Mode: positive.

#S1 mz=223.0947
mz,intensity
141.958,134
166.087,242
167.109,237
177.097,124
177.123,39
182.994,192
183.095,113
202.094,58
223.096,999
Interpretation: Ion formula probably C12H15O4+. This scan alone may not settle the call. Some main peaks are unassigned, so the spectrum may be mixed. RT = 1.2 min

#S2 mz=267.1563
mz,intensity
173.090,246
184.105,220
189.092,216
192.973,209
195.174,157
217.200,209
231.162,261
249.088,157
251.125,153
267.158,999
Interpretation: Ion formula probably C15H23O4+. This scan alone may not settle the call. RT = 1.2 min

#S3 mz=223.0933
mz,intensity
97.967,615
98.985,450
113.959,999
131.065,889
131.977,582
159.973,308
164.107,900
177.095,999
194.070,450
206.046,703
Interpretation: Composition C10H16NaO4+; not identified further. This scan alone may not settle the call. Some main peaks are unassigned, so the spectrum may be mixed. RT = 1.2 min

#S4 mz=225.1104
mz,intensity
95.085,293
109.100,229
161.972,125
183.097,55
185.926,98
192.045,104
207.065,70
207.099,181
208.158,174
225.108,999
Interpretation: Ion formula probably C10H18NaO4+. This scan alone may not settle the call. RT = 1.2 min.
Possible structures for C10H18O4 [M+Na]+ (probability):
  Sebacic acid, O=C(O)CCCCCCCCC(=O)O 0.27
  none of these 0.73
Peak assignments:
  225.108: precursor
  207.099: C10H16NaO3+ (H2O lost)
  109.100: C8H13+
  95.085: C7H11+

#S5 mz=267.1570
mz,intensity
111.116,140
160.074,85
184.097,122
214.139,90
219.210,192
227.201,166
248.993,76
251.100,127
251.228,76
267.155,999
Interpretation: By mass alone: 111.116 C8H15+. RT = 1.2 min

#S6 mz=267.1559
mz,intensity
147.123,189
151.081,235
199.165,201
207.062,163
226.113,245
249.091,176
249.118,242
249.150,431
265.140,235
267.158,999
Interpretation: Ion formula probably C13H24NaO4+. This scan alone may not settle the call. Some main peaks are unassigned, so the spectrum may be mixed. RT = 1.2 min

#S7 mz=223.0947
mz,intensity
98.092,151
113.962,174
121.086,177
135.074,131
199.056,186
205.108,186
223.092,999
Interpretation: Ion formula probably C10H16NaO4+. This scan alone may not settle the call. RT = 1.3 min

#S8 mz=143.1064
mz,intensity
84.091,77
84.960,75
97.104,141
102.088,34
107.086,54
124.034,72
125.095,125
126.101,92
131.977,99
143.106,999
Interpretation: Likely formula C8H14O2 ([M+H]+, ion C8H15O2+). RT = 1.3 min

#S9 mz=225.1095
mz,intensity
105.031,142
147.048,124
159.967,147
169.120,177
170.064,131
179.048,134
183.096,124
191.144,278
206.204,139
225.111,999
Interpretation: Ion formula probably C10H18NaO4+. This scan alone may not settle the call. RT = 1.3 min

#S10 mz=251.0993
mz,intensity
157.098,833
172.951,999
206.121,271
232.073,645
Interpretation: Ion formula probably C10H16N2NaO4+. This scan alone may not settle the call. RT = 1.4 min

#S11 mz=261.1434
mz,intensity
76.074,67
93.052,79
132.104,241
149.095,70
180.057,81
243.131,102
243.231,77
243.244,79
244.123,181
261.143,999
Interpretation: Composition C11H21N2O5+; not identified further. This scan alone may not settle the call. RT = 1.4 min

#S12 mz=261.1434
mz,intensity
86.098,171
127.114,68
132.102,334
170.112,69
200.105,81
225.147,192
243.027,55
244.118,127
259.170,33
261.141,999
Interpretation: Precursor loses NH3 to 244.118, C5H7NO3 to 132.102. RT = 1.4 min

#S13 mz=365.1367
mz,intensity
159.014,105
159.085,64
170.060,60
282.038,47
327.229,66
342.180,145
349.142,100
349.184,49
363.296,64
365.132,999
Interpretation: Ion formula probably C20H22NaO5+. Another ion of the same compound would help confirm this. RT = 1.4 min

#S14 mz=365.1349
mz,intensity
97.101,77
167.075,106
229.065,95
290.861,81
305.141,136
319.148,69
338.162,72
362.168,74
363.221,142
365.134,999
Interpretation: Ion formula probably C20H22NaO5+. Another ion of the same compound would help confirm this. RT = 1.5 min

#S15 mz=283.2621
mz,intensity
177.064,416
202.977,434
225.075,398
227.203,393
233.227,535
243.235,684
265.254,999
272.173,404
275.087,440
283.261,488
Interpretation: A weak lead: FA 18:1, C18H34O2, [M+H]+. RT = 1.5 min

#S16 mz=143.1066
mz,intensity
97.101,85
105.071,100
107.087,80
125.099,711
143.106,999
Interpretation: Ion formula probably C8H15O2+. This scan alone may not settle the call. RT = 1.5 min

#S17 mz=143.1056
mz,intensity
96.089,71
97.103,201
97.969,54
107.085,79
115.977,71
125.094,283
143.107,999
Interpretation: Ion formula probably C8H15O2+. This scan alone may not settle the call. RT = 1.5 min

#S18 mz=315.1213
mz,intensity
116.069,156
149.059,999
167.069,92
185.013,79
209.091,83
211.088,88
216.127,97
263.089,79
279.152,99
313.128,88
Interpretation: Likely formula C18H18O5 ([M+H]+, ion C18H19O5+). This scan alone may not settle the call. RT = 1.5 min.
Peak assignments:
  263.089: C14H15O5+ (C4H4 lost)
  149.059: C9H9O2+

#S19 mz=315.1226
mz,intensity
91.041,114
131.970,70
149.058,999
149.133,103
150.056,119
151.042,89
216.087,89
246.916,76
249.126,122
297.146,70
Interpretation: Likely Diethylene glycol dibenzoate, O=C(OCCOCCOC(=O)c1ccccc1)c1ccccc1 (C18H18O5, [M+H]+). This scan alone may not settle the call. RT = 1.6 min.
Possible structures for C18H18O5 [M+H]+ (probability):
  Diethylene glycol dibenzoate, O=C(OCCOCCOC(=O)c1ccccc1)c1ccccc1 0.83
  none of these 0.17
Peak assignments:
  149.058: C9H9O2+ (*CCOC(=O)c1ccccc1)

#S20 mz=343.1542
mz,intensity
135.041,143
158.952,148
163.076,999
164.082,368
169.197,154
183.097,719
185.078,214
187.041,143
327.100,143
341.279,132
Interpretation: Ion formula probably C20H23O5+. This scan alone may not settle the call. Some main peaks are unassigned, so the spectrum may be mixed. RT = 1.6 min

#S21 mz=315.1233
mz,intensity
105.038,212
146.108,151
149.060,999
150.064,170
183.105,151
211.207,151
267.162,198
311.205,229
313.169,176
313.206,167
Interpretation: [M+H]+ of C18H18O5; best candidate, uncertain: Diethylene glycol dibenzoate, O=C(OCCOCCOC(=O)c1ccccc1)c1ccccc1. Some main peaks are unassigned, so the spectrum may be mixed. RT = 1.6 min

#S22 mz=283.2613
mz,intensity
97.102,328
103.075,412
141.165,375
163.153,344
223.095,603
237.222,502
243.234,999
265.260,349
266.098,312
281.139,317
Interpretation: Composition C18H35O2+; not identified further. This scan alone may not settle the call. RT = 1.6 min

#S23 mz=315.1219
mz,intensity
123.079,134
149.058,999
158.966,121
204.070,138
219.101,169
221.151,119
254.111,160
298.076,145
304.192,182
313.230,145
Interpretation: Ion formula probably C18H19O5+. This scan alone may not settle the call. Some main peaks are unassigned, so the spectrum may be mixed. RT = 1.7 min

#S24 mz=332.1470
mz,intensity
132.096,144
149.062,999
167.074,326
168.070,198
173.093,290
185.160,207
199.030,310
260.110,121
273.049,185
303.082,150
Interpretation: Ion formula probably C18H22NO5+. This scan alone may not settle the call. Some main peaks are unassigned, so the spectrum may be mixed. RT = 1.7 min

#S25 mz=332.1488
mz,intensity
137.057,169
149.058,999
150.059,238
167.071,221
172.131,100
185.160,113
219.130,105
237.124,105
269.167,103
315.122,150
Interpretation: Ion formula probably C18H22NO5+. RT = 1.7 min.
Peak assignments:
  315.122: C18H19O5+ (NH3 lost)
  167.071: C9H11O3+
  149.058: C9H9O2+

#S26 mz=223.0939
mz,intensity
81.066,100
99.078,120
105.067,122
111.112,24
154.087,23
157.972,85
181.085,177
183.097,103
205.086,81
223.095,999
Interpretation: Ion formula probably C10H16NaO4+. RT = 1.7 min

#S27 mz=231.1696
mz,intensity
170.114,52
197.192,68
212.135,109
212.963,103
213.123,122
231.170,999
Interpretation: Ion formula probably C11H23N2O3+. This scan alone may not settle the call. RT = 1.7 min

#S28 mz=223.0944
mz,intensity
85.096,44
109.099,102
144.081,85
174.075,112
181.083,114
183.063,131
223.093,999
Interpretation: Ion formula probably C10H16NaO4+. This scan alone may not settle the call. RT = 1.7 min.
Possible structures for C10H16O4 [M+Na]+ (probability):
  (3-formyloxy-2,2,4,4-tetramethylcyclobutyl) formate, CC1(C)C(OC=O)C(C)(C)C1OC=O 0.10
  none of these 0.90
Peak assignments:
  223.093: precursor
  183.063: C7H12NaO4+ (C3H4 lost)
  181.083: C8H14NaO3+ (C2H2O lost)

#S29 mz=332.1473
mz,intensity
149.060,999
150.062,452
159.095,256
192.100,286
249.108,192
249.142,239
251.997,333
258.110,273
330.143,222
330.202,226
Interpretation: Ion formula probably C18H22NO5+. RT = 1.7 min

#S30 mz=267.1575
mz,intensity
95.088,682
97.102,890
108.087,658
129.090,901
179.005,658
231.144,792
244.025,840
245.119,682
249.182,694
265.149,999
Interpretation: Ion formula probably C15H23O4+. This scan alone may not settle the call. RT = 1.7 min

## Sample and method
Species: Homo sapiens
MS platform: maXis
Preparation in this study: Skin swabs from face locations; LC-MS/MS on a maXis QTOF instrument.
Treatment: Colgate facial cleanser
Time: day 1, 8 hours after first use
Material: facial skin swab
Study: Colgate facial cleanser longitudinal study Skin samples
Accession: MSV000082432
